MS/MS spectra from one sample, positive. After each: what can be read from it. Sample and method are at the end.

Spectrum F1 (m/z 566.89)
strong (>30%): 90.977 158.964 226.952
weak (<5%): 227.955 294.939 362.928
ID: Likely inorganic or metal-containing ion. Retention 4.9 min.

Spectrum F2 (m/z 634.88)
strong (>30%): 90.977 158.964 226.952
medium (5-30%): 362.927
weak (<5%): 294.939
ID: Likely inorganic or metal-containing ion. Retention 4.9 min.

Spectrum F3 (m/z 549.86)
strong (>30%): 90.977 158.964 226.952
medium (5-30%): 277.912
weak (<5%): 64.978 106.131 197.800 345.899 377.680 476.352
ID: Likely inorganic or metal-containing ion. Retention 4.9 min.

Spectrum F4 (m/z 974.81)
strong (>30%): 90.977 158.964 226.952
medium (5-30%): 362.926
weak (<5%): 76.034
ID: Probably not a sample metabolite as such: salt cluster ion, C14H10O24F6Na13+. Retention 4.9 min.

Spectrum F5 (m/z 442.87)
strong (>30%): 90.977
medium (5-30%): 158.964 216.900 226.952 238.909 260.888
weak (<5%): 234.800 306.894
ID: Likely inorganic or metal-containing ion. Retention 4.9 min.

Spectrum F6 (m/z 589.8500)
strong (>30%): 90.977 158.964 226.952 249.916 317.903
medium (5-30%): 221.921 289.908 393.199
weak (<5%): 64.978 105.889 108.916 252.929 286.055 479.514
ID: Likely inorganic or metal-containing ion. Retention 4.9 min.

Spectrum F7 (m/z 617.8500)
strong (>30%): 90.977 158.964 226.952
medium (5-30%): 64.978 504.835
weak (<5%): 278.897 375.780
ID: Likely inorganic or metal-containing ion. Retention 4.9 min.

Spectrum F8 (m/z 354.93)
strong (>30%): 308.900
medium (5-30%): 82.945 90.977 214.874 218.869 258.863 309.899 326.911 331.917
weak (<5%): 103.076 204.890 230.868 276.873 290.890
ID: Likely inorganic or metal-containing ion. Retention 4.9 min.

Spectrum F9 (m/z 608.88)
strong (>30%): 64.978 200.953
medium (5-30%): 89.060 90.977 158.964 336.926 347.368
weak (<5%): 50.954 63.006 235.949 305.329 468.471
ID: Likely inorganic or metal-containing ion. Retention 4.9 min.

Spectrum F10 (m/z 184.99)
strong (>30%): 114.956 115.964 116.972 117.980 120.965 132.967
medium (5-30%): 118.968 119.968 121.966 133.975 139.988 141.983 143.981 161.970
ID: Likely inorganic or metal-containing ion. Retention 4.9 min.

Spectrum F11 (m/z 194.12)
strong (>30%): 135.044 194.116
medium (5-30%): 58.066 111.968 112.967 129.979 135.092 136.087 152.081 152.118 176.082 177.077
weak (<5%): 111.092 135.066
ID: No confident formula. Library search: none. Retention 4.9 min.

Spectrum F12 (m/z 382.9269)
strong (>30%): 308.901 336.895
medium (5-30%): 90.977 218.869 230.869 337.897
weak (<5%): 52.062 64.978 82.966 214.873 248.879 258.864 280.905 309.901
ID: Likely inorganic or metal-containing ion. Retention 5.0 min.

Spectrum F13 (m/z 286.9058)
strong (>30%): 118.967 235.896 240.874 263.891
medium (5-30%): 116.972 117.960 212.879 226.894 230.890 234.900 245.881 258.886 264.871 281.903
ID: Likely inorganic or metal-containing ion. Retention 5.0 min.

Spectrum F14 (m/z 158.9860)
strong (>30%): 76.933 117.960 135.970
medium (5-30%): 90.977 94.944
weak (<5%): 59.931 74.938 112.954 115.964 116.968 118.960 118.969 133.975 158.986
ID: Likely inorganic or metal-containing ion. Retention 5.0 min.

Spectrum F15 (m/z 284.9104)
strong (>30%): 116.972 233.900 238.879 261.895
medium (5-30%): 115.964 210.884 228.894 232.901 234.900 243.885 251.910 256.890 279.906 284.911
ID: Likely inorganic or metal-containing ion. Retention 5.0 min.

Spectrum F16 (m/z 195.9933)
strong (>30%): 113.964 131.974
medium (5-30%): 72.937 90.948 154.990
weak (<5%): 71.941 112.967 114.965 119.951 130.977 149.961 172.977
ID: Likely inorganic or metal-containing ion. Retention 5.0 min.

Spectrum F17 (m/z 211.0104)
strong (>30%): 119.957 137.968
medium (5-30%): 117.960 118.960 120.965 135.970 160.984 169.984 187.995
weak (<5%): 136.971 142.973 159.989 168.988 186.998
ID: Likely inorganic or metal-containing ion. Retention 5.0 min.

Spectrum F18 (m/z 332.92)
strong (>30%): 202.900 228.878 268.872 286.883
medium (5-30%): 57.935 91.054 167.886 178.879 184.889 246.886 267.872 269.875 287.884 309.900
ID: Likely inorganic or metal-containing ion. Retention 5.0 min.

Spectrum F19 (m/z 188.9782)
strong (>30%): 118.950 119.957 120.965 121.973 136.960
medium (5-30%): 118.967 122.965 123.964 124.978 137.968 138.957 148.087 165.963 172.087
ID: Likely inorganic or metal-containing ion. Retention 5.0 min.

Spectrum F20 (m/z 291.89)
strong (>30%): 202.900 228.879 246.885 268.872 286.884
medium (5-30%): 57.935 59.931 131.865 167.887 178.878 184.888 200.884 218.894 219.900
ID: Likely inorganic or metal-containing ion. Retention 5.0 min.

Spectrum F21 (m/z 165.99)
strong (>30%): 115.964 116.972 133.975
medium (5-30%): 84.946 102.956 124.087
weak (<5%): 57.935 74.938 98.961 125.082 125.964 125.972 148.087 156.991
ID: Likely inorganic or metal-containing ion. Retention 5.1 min.

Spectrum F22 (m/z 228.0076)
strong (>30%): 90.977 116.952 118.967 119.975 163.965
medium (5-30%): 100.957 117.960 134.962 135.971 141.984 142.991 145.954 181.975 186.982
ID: Likely inorganic or metal-containing ion. Retention 5.1 min.

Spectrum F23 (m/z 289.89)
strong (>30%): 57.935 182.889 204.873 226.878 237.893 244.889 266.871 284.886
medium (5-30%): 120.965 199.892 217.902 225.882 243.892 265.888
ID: Likely inorganic or metal-containing ion. Retention 5.1 min.

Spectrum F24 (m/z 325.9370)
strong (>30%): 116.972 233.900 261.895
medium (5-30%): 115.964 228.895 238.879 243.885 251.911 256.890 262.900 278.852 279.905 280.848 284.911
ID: Likely inorganic or metal-containing ion. Retention 5.1 min.

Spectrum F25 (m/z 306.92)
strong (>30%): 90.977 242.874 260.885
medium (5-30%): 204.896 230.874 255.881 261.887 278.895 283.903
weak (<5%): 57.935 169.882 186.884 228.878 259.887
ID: Likely inorganic or metal-containing ion. Retention 5.1 min.

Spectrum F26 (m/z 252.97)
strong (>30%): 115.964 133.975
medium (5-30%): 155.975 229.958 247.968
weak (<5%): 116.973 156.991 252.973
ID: Likely inorganic or metal-containing ion. Retention 5.1 min.

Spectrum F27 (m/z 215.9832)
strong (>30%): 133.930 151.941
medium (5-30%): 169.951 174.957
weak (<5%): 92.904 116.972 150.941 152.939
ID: Likely inorganic or metal-containing ion. Retention 5.1 min.

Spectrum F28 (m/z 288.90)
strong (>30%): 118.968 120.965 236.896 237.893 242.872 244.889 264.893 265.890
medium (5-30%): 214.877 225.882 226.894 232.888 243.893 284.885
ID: Likely inorganic or metal-containing ion. Retention 5.1 min.

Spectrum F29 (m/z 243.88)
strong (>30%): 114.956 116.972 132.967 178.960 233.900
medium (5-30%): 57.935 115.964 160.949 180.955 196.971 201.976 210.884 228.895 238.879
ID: Likely inorganic or metal-containing ion. Retention 5.1 min.

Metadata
MS platform: Q Exactive
Run details: run type: blank; method: reverse phase C18, positive ESI, Q Exactive
Study: ABX 3D Mouse Plates 1-16
